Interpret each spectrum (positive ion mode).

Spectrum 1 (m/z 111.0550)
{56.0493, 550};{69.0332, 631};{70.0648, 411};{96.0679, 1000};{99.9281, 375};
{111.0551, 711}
The ion is C5H7N2O+. A better scan would help confirm this. The spectrum may be mixed. tR 5.0 min. CE 35.

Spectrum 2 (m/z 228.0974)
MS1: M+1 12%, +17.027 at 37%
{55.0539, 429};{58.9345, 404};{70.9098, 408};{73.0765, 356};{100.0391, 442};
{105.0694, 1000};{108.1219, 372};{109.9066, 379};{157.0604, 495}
Ion formula probably C9H14N3O4+. tR 5.0 min. CE 35.
Peak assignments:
  55.0539: C4H7+
  73.0765: C3H9N2+
  100.0391: C4H6NO2+
  105.0694: C8H9+
  157.0604: C6H9N2O3+ loss of C3H5NO

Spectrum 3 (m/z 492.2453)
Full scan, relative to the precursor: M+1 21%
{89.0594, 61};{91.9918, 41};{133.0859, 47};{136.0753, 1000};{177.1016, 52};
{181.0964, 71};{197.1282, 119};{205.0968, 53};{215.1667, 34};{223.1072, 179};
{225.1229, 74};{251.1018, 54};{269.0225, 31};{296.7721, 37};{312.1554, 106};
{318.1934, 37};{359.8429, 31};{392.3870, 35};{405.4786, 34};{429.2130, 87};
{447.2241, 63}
Likely formula C23H33N5O7 ([M+H]+, ion C23H34N5O7+). Class: Polypeptides. tR 5.0 min. CE 35.
Peak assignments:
  89.0594: C4H9O2+
  133.0859: C6H13O3+
  136.0753: C8H10NO+
  177.1016: C10H13N2O+
  181.0964: C9H13N2O2+
  197.1282: C10H17N2O2+
  205.0968: C11H13N2O2+
  223.1072: C11H15N2O3+
  225.1229: C11H17N2O3+
  251.1018: C12H15N2O4+
  429.2130: C22H29N4O5+ loss of CH5NO2
Chance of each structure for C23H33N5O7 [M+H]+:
  CC(C)CC(NC(=O)C1CCC(=O)N1)C(=O)NC(CO)C(=O)NC(Cc1ccc(O)cc1)C(N)=O (in silico): 0.14
  none of these: 0.86

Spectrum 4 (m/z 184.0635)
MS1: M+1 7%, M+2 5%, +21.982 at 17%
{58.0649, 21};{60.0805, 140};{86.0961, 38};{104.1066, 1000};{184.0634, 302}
[M+H]+ of C5H13NO4S, probably choline sulfate, C[N+](C)(C)CCOS(=O)(=O)[O-]. Class: Organic sulfuric acids and derivatives. tR 5.0 min. CE 35.
Peak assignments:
  60.0805: C3H10N+ protonated trimethylamine
  104.1066: C5H14NO+ choline
  184.0634: C5H14NO4S+ precursor
Chance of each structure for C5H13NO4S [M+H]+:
  choline sulfate, C[N+](C)(C)CCOS(=O)(=O)[O-]: 0.82
  none of these: 0.18

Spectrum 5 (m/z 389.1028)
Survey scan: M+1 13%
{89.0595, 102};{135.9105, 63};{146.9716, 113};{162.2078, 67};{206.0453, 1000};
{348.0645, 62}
[2M+Na]+ of C5H13NO4S; best candidate, uncertain: choline sulfate, C[N+](C)(C)CCOS(=O)(=O)[O-]. This ion alone may not settle the call. tR 5.0 min. CE 35.
Peak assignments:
  89.0595: C4H9O2+
  206.0453: C5H13NNaO4S+

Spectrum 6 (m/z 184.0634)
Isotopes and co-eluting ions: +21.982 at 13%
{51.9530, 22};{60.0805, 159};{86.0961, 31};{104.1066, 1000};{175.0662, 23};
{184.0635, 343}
[M+H]+ of C5H13NO4S, probably choline sulfate, C[N+](C)(C)CCOS(=O)(=O)[O-]. Class: Organic sulfuric acids and derivatives. tR 4.9 min. CE 35.
Peak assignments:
  60.0805: C3H10N+ protonated trimethylamine
  104.1066: C5H14NO+ choline
  184.0635: C5H14NO4S+ precursor
Chance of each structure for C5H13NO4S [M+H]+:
  choline sulfate, C[N+](C)(C)CCOS(=O)(=O)[O-]: 0.82
  none of these: 0.18

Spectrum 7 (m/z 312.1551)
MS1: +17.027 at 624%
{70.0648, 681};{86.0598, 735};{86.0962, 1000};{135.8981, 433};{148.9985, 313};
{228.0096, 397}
Ion formula probably C14H22N3O5+. A better scan would help confirm this. tR 4.9 min. CE 35.
Peak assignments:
  70.0648: C4H8N+
  86.0598: C4H8NO+
  86.0962: C5H12N+

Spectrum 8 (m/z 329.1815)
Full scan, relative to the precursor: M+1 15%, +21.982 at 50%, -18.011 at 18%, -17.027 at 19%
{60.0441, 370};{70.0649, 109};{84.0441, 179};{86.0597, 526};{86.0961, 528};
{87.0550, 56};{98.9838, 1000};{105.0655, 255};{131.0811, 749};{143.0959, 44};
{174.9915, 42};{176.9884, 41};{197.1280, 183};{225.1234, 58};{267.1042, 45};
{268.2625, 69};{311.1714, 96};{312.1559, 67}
Likely formula C14H24N4O5 ([M+H]+, ion C14H25N4O5+). tR 5.0 min. CE 35.
Peak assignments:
  60.0441: C2H6NO+
  70.0649: C4H8N+
  84.0441: C4H6NO+
  86.0597: C4H8NO+
  86.0961: C5H12N+
  87.0550: C3H7N2O+
  105.0655: C3H9N2O2+
  131.0811: C5H11N2O2+
  197.1280: C10H17N2O2+
  225.1234: C11H17N2O3+
  311.1714: C14H23N4O4+ loss of H2O

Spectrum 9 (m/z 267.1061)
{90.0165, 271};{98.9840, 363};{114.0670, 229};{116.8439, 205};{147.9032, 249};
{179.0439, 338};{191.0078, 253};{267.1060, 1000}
Ion formula probably C9H16N4NaO4+. This ion alone may not settle the call. The spectrum may be mixed. tR 5.0 min. CE 35.

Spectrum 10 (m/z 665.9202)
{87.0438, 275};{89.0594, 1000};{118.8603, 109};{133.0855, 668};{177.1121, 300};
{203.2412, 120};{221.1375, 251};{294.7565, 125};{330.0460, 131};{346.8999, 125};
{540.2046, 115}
Unassigned. The spectrum may be mixed. tR 4.9 min. CE 35.

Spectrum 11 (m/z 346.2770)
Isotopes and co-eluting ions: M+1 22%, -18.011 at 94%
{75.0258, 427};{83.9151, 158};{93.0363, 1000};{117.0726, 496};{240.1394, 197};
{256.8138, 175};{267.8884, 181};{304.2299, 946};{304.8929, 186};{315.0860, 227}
Mass differences fit C3H6 to 304.2299. Ranked ion formulas (unconfirmed): C19H40NO2S+ 0.18. tR 5.0 min. CE 35.

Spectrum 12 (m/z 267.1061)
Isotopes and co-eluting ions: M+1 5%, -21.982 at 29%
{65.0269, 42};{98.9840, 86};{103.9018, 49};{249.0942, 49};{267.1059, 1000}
Likely formula C9H16N4O4 ([M+Na]+, ion C9H16N4NaO4+). This ion alone may not settle the call. tR 4.9 min. CE 35.
Peak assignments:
  249.0942: C9H14N4NaO3+ loss of H2O
  267.1059: C9H16N4NaO4+ precursor

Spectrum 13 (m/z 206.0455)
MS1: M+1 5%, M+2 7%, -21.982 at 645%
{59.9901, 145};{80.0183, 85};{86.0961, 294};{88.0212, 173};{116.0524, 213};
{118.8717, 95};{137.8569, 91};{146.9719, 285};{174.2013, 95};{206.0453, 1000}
[M+Na]+ of C5H13NO4S, probably choline sulfate, C[N+](C)(C)CCOS(=O)(=O)[O-]. tR 4.9 min. CE 35.
Peak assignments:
  59.9901: CH2NS+
  86.0961: C5H12N+
  88.0212: C3H6NS+
  146.9719: C2H4NaO4S+ loss of C3H9N
  206.0453: C5H13NNaO4S+ precursor
Chance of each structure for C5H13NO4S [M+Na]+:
  choline sulfate, C[N+](C)(C)CCOS(=O)(=O)[O-]: 0.76
  none of these: 0.24

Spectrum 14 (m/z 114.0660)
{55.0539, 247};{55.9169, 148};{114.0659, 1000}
The ion is C4H8N3O+. A better scan would help confirm this. tR 5.0 min. CE 35.

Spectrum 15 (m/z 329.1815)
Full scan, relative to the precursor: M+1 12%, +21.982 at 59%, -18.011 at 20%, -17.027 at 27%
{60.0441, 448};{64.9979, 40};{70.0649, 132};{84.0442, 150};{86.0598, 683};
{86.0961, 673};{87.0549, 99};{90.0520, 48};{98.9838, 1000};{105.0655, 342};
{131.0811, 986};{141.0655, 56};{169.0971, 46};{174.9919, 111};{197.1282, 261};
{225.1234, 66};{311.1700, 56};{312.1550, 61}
Likely formula C14H24N4O5 ([M+H]+, ion C14H25N4O5+). tR 5.0 min. CE 35.
Peak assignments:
  60.0441: C2H6NO+
  70.0649: C4H8N+
  84.0442: C4H6NO+
  86.0598: C4H8NO+
  86.0961: C5H12N+
  87.0549: C3H7N2O+
  105.0655: C3H9N2O2+
  131.0811: C5H11N2O2+
  141.0655: C6H9N2O2+
  169.0971: C8H13N2O2+
  197.1282: C10H17N2O2+
  225.1234: C11H17N2O3+
  311.1700: C14H23N4O4+ loss of H2O
  312.1550: C14H22N3O5+ loss of NH3

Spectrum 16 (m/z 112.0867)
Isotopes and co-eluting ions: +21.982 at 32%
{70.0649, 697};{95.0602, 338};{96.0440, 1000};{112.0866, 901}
The ion is C5H10N3+. May be an in-source fragment. tR 5.0 min. CE 35.
Peak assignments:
  70.0649: C4H8N+ loss of CH2N2
  95.0602: C5H7N2+ loss of NH3
  112.0866: C5H10N3+ precursor

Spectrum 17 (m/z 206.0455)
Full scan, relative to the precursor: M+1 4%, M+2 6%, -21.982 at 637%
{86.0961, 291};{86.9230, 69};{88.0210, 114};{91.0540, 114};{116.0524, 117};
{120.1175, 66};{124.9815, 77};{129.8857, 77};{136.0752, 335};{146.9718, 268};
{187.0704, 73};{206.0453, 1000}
The ion is C5H13NNaO4S+. A better scan would help confirm this. tR 5.0 min. CE 35.

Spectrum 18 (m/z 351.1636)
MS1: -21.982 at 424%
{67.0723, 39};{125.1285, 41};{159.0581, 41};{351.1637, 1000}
The ion is C14H24N4NaO5+. This ion alone may not settle the call. tR 4.9 min. CE 35.

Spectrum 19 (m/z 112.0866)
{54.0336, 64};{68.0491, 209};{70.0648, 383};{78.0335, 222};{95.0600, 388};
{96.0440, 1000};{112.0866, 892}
The ion is C5H10N3+. May be an in-source fragment. tR 4.9 min. CE 35.

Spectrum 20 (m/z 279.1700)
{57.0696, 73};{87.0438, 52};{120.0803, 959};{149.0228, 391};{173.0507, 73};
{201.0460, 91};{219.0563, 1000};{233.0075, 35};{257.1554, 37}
Ion formula probably C15H23N2O3+. The spectrum may be mixed. tR 5.0 min. CE 35.
Peak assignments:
  57.0696: C4H9+
  87.0438: C4H7O2+
  120.0803: C8H10N+
  149.0228: C8H5O3+

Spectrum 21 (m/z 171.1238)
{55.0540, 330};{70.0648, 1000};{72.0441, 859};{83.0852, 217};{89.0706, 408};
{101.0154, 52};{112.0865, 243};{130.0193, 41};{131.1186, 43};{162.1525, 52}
Likely formula C7H14N4O ([M+H]+, ion C7H15N4O+). The spectrum may be mixed. tR 5.0 min. CE 35.
Peak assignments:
  55.0540: C4H7+
  70.0648: C4H8N+
  72.0441: C3H6NO+ loss of C4H9N3
  89.0706: C3H9N2O+ loss of C4H6N2
  112.0865: C5H10N3+ loss of C2H5NO
Chance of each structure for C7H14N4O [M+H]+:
  CC(=O)NC1CCCN1C(=N)N (in silico): 0.14
  CC(=O)NCCC1CN=C(N)N1: 0.06
  CNC(=O)C1CCCN1C(=N)N (in silico): 0.03
  N=C(N)N1CCCC1CC(N)=O (in silico): 0.03
  none of these: 0.74

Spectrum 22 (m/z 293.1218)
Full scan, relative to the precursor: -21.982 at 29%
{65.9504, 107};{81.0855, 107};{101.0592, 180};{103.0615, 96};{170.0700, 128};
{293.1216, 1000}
Ion formula probably C11H18N4NaO4+. A better scan would help confirm this. tR 4.9 min. CE 35.
Peak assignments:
  101.0592: C5H9O2+
  170.0700: C10H8N3+
  293.1216: C11H18N4NaO4+ precursor

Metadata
Acquired on: Obitrap ID-X Tribrid
Method: HILIC, positive ESI, metabolomics
Run type: pooled QC
This injection: material: Bone
Study: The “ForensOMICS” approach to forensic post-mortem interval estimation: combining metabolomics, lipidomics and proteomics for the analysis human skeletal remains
